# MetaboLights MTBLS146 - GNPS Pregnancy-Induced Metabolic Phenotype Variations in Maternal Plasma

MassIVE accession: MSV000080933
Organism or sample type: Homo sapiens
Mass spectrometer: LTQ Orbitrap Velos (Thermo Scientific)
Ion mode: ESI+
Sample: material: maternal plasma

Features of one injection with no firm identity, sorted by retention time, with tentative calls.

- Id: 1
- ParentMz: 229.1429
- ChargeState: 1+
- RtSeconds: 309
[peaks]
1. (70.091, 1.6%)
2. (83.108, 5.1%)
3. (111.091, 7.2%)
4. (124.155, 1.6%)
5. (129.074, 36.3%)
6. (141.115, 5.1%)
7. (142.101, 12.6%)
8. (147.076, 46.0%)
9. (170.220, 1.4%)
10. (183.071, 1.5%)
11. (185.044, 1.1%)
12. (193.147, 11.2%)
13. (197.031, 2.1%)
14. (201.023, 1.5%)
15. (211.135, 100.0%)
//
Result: Best ion formula, uncertain: C12H21O4+. A better scan would help confirm this. Some main peaks are unassigned, so the spectrum may be mixed.

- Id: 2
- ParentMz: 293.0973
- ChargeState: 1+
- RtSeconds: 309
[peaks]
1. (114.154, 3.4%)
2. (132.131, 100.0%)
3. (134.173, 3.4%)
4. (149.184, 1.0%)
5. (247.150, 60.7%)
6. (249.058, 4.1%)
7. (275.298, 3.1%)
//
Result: Best ion formula, uncertain: C10H17N2O8+. Another ion of the same compound would help confirm this. Some main peaks are unassigned, so the spectrum may be mixed.

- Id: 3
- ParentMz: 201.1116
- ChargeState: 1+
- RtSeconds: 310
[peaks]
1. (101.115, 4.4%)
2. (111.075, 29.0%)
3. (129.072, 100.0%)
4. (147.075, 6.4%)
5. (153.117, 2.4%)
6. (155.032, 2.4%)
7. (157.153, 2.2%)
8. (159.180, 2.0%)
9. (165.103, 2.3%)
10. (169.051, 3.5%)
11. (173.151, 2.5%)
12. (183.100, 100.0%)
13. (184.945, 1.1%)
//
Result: Best ion formula, uncertain: C10H17O4+. A better scan would help confirm this. Some main peaks are unassigned, so the spectrum may be mixed.

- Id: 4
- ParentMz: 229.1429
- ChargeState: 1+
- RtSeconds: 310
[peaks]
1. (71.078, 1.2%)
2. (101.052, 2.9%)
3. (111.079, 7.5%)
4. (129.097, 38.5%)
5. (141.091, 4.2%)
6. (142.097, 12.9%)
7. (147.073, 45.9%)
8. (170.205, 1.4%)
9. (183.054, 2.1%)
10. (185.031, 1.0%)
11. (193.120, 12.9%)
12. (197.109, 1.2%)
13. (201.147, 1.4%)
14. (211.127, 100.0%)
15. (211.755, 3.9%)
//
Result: Best ion formula, uncertain: C12H21O4+. A better scan would help confirm this. Some main peaks are unassigned, so the spectrum may be mixed.

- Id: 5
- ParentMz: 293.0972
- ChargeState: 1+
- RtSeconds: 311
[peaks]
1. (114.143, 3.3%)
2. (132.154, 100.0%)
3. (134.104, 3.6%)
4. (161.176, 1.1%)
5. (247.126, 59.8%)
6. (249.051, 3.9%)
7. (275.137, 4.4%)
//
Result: Best ion formula, uncertain: C10H17N2O8+. Another ion of the same compound would help confirm this. Some main peaks are unassigned, so the spectrum may be mixed.

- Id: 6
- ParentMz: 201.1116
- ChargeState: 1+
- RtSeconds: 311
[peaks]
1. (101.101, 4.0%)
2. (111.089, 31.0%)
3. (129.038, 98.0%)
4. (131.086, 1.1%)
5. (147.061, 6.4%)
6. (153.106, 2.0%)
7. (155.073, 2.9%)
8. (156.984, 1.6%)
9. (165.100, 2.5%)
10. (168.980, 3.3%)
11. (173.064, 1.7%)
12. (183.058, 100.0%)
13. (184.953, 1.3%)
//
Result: Best ion formula, uncertain: C10H17O4+. A better scan would help confirm this. Some main peaks are unassigned, so the spectrum may be mixed.

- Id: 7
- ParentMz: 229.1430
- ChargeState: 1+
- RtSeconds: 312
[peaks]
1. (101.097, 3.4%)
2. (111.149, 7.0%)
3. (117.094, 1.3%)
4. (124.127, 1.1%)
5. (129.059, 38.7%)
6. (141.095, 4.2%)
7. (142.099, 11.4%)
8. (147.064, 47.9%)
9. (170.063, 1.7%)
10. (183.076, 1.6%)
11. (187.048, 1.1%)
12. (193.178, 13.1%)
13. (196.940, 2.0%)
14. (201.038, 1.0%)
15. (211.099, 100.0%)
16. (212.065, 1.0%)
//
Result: Best ion formula, uncertain: C12H21O4+. A better scan would help confirm this. Some main peaks are unassigned, so the spectrum may be mixed.

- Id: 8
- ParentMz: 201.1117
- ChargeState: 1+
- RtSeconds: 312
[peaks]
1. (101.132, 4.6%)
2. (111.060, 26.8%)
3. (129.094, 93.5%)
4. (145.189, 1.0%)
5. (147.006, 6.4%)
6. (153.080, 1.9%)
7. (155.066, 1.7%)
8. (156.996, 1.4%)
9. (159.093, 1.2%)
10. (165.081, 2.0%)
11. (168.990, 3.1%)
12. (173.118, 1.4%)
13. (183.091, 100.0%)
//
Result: Best ion formula, uncertain: C10H17O4+. A better scan would help confirm this. Some main peaks are unassigned, so the spectrum may be mixed.

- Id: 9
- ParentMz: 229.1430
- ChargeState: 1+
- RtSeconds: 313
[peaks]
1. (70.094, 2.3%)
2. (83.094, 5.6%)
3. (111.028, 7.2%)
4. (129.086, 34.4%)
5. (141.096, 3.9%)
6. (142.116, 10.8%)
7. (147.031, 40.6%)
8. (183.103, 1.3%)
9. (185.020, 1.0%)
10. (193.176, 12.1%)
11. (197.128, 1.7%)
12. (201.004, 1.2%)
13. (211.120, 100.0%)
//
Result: Best ion formula, uncertain: C12H21O4+. A better scan would help confirm this. Some main peaks are unassigned, so the spectrum may be mixed.

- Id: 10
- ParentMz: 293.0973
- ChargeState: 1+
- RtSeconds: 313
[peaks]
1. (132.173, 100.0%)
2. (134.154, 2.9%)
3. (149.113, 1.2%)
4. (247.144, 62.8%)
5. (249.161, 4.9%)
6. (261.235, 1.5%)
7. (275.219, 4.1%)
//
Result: Best ion formula, uncertain: C10H17N2O8+. Another ion of the same compound would help confirm this. Some main peaks are unassigned, so the spectrum may be mixed.

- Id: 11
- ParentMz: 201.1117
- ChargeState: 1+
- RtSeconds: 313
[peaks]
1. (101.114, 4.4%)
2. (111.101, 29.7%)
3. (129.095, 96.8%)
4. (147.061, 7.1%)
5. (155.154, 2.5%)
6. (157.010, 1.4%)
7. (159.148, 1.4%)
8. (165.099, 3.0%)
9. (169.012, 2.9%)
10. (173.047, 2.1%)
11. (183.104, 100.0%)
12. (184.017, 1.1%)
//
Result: Best ion formula, uncertain: C10H17O4+. A better scan would help confirm this.

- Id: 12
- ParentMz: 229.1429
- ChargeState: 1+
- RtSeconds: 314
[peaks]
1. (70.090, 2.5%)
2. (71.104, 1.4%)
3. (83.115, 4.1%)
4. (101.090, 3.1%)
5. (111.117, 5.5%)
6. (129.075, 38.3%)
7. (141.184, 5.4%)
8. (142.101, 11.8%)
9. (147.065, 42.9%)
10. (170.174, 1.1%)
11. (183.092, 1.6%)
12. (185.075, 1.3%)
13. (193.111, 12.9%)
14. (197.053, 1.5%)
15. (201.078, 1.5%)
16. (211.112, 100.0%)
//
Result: Best ion formula, uncertain: C12H21O4+. A better scan would help confirm this. Some main peaks are unassigned, so the spectrum may be mixed.

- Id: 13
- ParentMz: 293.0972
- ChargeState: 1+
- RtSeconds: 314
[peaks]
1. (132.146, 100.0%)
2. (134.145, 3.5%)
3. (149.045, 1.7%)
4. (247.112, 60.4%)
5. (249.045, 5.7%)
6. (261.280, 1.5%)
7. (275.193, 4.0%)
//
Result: Best ion formula, uncertain: C10H17N2O8+. Another ion of the same compound would help confirm this. Some main peaks are unassigned, so the spectrum may be mixed.

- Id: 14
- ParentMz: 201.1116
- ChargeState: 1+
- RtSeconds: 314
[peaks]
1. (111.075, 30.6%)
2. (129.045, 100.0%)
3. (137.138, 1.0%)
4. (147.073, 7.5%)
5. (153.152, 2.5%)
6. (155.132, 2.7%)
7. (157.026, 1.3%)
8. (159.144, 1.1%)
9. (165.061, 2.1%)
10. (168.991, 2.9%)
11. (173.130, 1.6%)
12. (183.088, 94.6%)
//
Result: Best ion formula, uncertain: C10H17O4+. A better scan would help confirm this. Some main peaks are unassigned, so the spectrum may be mixed.

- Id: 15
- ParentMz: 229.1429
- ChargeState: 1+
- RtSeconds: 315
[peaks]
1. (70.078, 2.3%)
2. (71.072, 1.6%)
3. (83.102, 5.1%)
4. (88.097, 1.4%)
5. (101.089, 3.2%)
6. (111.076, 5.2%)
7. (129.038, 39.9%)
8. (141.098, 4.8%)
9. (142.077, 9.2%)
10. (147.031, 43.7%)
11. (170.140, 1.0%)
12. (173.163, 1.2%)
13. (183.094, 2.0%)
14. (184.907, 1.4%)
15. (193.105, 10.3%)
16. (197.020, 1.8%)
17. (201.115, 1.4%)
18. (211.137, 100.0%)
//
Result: Best ion formula, uncertain: C12H21O4+. A better scan would help confirm this. Some main peaks are unassigned, so the spectrum may be mixed.

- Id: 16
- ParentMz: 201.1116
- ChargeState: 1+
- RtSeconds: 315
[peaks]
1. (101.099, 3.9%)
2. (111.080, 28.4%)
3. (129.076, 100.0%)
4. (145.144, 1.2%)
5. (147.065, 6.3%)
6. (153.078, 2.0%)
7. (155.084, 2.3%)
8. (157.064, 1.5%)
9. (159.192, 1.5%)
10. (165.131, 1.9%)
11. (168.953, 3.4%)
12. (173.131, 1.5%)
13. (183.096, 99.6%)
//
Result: Best ion formula, uncertain: C10H17O4+. A better scan would help confirm this. Some main peaks are unassigned, so the spectrum may be mixed.

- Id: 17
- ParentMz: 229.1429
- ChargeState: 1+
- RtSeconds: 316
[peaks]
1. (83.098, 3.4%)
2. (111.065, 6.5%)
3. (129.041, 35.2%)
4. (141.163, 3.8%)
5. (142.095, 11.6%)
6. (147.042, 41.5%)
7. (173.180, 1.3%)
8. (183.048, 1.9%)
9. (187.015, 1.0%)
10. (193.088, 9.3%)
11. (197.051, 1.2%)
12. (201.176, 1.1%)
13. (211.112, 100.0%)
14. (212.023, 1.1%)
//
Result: Best ion formula, uncertain: C12H21O4+. A better scan would help confirm this. Some main peaks are unassigned, so the spectrum may be mixed.

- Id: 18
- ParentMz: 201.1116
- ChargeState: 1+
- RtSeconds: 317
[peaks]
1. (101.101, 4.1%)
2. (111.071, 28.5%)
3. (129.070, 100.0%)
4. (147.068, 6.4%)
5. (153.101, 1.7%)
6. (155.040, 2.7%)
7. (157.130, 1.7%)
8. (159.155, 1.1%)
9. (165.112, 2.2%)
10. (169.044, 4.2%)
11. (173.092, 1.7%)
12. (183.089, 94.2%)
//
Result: Best ion formula, uncertain: C10H17O4+. A better scan would help confirm this. Some main peaks are unassigned, so the spectrum may be mixed.

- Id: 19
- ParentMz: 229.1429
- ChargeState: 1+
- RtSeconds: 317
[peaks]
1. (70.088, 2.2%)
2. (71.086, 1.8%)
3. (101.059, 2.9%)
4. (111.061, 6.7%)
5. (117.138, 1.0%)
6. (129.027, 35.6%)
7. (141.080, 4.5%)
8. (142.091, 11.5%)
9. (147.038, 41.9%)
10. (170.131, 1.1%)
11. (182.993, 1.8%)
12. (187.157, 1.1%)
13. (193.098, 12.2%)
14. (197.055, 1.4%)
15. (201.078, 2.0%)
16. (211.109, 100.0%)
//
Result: Best ion formula, uncertain: C12H21O4+. A better scan would help confirm this. Some main peaks are unassigned, so the spectrum may be mixed.

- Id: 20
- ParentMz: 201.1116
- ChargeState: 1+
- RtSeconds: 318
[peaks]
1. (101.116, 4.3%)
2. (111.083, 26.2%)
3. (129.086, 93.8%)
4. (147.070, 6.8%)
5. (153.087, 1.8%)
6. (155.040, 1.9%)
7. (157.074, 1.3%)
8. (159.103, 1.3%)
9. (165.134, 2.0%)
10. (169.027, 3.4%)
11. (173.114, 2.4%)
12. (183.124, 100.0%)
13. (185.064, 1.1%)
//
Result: Best ion formula, uncertain: C10H17O4+. A better scan would help confirm this. Some main peaks are unassigned, so the spectrum may be mixed.

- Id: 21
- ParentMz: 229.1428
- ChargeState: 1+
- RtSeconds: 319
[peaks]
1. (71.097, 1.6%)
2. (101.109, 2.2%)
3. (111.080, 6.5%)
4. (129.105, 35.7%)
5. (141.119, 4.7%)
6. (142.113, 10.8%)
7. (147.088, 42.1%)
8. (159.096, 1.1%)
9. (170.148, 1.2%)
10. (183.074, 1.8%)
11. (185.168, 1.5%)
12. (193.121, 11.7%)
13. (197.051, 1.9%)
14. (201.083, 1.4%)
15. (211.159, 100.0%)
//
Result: Best ion formula, uncertain: C12H21O4+. A better scan would help confirm this. Some main peaks are unassigned, so the spectrum may be mixed.

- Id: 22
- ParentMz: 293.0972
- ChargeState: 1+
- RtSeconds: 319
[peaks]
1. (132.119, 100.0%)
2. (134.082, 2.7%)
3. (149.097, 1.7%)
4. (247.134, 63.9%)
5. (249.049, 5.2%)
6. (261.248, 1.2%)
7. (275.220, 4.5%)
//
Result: Best ion formula, uncertain: C10H17N2O8+. Another ion of the same compound would help confirm this. Some main peaks are unassigned, so the spectrum may be mixed.
